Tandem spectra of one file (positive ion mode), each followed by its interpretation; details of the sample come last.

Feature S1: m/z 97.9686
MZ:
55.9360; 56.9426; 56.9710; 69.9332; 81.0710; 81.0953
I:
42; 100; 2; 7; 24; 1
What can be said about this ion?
Likely inorganic or metal-containing ion.

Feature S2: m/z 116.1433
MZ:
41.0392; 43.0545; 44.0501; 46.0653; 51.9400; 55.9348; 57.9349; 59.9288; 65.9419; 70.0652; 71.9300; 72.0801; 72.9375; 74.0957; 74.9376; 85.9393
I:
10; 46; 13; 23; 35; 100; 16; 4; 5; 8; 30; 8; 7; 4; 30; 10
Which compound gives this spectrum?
C7H18N+; most likely C7H17N as [M+H]+. No structure assigned. Much of the strong signal is not assigned to this ion.

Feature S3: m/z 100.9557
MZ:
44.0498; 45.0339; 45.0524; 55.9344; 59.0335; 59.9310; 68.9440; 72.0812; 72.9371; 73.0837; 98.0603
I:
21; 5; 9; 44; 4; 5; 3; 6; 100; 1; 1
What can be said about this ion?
Likely inorganic or metal-containing ion.

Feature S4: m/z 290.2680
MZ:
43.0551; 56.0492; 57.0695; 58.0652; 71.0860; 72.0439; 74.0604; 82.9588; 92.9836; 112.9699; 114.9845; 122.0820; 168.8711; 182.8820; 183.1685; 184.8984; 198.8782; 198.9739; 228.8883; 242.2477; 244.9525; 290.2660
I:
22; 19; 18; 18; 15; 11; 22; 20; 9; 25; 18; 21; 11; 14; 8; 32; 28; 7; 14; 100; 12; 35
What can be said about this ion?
C16H36NO3+; most likely C16H35NO3 as [M+H]+. No structure assigned.
Peak assignments: 43.0551 C3H7+; 56.0492 C3H6N+; 57.0695 C4H9+; 58.0652 C3H8N+; 71.0860 C5H11+; 72.0439 C3H6NO+; 74.0604 C3H8NO+; 122.0820 C4H12NO3+; 242.2477 C15H32NO+; 290.2660 C16H36NO3+ precursor

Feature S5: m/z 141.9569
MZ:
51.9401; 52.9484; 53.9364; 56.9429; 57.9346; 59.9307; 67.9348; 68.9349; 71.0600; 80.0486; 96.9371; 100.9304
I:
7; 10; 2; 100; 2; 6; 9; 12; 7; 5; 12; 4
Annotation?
Likely inorganic or metal-containing ion.

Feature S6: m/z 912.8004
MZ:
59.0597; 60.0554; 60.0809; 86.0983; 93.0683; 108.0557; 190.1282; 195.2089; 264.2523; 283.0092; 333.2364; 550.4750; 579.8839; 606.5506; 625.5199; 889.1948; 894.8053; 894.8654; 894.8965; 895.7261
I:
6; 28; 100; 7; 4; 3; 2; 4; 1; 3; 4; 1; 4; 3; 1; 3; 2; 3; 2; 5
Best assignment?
Composition C58H106NO6+; not identified further. A better scan would help confirm this.

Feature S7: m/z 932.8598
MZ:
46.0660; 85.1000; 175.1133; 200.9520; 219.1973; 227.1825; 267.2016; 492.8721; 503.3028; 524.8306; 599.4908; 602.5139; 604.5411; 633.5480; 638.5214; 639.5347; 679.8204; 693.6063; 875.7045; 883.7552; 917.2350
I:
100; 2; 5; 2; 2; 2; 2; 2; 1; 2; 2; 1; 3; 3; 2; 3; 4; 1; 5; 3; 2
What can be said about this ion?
Tentative composition C59H114NO6+.

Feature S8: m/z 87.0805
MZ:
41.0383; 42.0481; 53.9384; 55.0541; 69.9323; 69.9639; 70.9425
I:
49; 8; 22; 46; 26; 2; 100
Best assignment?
C5H11O+; most likely C5H10O as [M+H]+. No structure assigned. Much of the strong signal is not assigned to this ion.

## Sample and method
Organism or sample type: Homo sapiens
Mass spectrometer: 6545 Q-TOF LC/MS
Study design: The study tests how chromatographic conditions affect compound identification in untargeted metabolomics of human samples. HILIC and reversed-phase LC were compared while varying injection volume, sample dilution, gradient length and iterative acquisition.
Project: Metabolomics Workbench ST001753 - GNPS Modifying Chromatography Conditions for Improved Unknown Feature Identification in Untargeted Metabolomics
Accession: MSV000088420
